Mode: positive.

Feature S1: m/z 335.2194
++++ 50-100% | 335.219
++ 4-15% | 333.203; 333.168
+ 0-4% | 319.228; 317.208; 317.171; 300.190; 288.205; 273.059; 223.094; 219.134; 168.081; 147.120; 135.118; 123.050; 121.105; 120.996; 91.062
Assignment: Best ion formula, uncertain: C18H32NaO4+. RT = 4.7 min

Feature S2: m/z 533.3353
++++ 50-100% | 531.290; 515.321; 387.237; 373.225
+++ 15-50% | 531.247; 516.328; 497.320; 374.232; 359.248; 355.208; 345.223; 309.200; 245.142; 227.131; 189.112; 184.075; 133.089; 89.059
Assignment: Low-mass fragments fit 89.059 C4H9O2+. RT = 4.7 min

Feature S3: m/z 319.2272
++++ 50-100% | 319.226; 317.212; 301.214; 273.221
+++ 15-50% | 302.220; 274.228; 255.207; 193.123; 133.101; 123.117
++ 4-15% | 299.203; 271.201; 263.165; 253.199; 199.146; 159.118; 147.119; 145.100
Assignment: The ion is C20H31O3+. This scan alone may not settle the call. RT = 4.7 min

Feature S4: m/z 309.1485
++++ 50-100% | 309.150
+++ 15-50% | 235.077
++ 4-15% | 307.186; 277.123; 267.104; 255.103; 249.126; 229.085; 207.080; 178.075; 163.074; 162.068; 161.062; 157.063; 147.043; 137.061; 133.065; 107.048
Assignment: The ion is C20H21O3+. This scan alone may not settle the call. RT = 4.6 min

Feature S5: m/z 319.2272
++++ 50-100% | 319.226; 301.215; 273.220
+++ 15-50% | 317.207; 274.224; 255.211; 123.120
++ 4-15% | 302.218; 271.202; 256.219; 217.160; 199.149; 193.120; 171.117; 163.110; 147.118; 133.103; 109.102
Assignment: Ion C20H31O3+, likely [M+H]+ of C20H30O3; structure open. This scan alone may not settle the call. Confidence 0.73. RT = 4.6 min.
Peak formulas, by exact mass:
  m/z 109.102 C8H13+
  m/z 147.118 C11H15+ loss of C9H16O3
  m/z 171.117 C13H15+ loss of C7H16O3
  m/z 255.211 C19H27+ loss of CH2O2 + H2O
  m/z 256.219 C19H28+•
  m/z 273.220 C19H29O+ loss of CH2O2
  m/z 301.215 C20H29O2+ loss of H2O
  m/z 319.226 precursor

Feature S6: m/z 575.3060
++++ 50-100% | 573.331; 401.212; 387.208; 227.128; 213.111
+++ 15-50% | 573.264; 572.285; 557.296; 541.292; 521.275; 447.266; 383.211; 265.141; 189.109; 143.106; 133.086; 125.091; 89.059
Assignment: Best ion formula, uncertain: C28H47O12+. This scan alone may not settle the call. RT = 4.7 min

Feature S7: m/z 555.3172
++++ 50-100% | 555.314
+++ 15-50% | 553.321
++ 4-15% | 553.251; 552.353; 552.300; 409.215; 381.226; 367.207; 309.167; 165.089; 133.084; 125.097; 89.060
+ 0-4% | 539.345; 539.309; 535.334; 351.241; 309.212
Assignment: Low-mass fragments fit 125.097 C8H13O+, 89.060 C4H9O2+. RT = 4.7 min

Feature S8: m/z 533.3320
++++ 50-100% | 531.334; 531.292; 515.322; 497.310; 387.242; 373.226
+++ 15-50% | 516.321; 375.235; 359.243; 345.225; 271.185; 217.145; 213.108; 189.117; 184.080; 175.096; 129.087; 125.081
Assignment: Best ion formula, uncertain: C27H49O10+. This scan alone may not settle the call. RT = 4.7 min
